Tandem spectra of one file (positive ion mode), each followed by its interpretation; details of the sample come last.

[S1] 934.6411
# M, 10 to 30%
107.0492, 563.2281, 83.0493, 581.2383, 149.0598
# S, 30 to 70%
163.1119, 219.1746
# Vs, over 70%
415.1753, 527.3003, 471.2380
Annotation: Assigned ions: 527.3003 C31H43O7+, 415.1753 C23H27O7+. Likely CC(C)(C)c1cc(CCC(=O)OCC(CO)(COC(=O)CCc2cc(C(C)(C)C)c(O)c(C(C)(C)C)c2)COC(=O)CCc2cc(C(C)(C)C)c(O)c(C(C)(C)C)c2)cc(C(C)(C)C)c1O (C56H84O10, [M+NH4]+). RT = 358 s.
Chance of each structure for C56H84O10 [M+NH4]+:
CC(C)(C)c1cc(CCC(=O)OCC(CO)(COC(=O)CCc2cc(C(C)(C)C)c(O)c(C(C)(C)C)c2)COC(=O)CCc2cc(C(C)(C)C)c(O)c(C(C)(C)C)c2)cc(C(C)(C)C)c1O: 0.75
not listed: 0.25

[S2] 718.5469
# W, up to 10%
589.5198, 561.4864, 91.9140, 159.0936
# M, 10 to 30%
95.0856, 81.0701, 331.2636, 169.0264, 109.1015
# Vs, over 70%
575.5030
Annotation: Tentative composition C38H73N5NaO6+. This ion alone may not settle the call. RT = 359 s

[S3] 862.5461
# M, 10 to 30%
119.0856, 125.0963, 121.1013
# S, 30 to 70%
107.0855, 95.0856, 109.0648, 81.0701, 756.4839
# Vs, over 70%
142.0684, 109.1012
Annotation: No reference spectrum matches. No confident formula. By mass alone: 119.0856 C9H11+, 109.1012 C8H13+, 107.0855 C8H11+, 95.0856 C7H11+, 81.0701 C6H9+. RT = 362 s

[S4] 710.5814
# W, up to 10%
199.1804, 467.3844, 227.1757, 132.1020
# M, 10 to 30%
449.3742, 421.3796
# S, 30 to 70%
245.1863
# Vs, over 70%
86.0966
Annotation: Fragments: 245.1863 C12H25N2O3+, 86.0966 C5H12N+. Tentative composition C39H76N5O6+. RT = 364 s.
Chance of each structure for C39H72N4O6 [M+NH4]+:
CCCCCCCCCCCCC1CC(=O)NC(CC(C)C)C(=O)NC(CC(C)C)C(=O)NC(CC(C)C)C(=O)NC(CC(C)C)C(=O)O1 (in silico): 0.10
not listed: 0.90

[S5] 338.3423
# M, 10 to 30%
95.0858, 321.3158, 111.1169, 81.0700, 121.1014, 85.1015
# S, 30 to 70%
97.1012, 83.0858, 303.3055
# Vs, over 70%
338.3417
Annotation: Fragment formulas: 97.1012 C7H13+, 83.0858 C6H11+. Ion C22H44NO+, likely [M+H]+ of C22H43NO; structure open. RT = 372 s

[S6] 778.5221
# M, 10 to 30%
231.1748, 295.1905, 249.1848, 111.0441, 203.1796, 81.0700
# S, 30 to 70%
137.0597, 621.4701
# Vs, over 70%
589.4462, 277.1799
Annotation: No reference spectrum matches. No confident formula. By mass alone: 81.0700 C6H9+. RT = 372 s

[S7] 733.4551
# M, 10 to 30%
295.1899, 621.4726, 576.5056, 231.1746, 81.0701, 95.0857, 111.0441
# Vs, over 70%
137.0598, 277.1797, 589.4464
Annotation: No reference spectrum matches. No confident formula. By mass alone: 95.0857 C7H11+, 81.0701 C6H9+. RT = 373 s

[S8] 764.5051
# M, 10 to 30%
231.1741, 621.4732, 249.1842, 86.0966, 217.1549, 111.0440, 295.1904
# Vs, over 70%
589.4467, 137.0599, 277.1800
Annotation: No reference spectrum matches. No confident formula. By mass alone: 86.0966 C5H12N+. Often a marker: 86.0966 (leucine or isoleucine immonium); isomers are possible. RT = 374 s

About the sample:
Organism: Cucumis melo
Instrument: Q Exactive
Material: root
Treatment: Pseudomonas 1606
Data set: bacterized plants
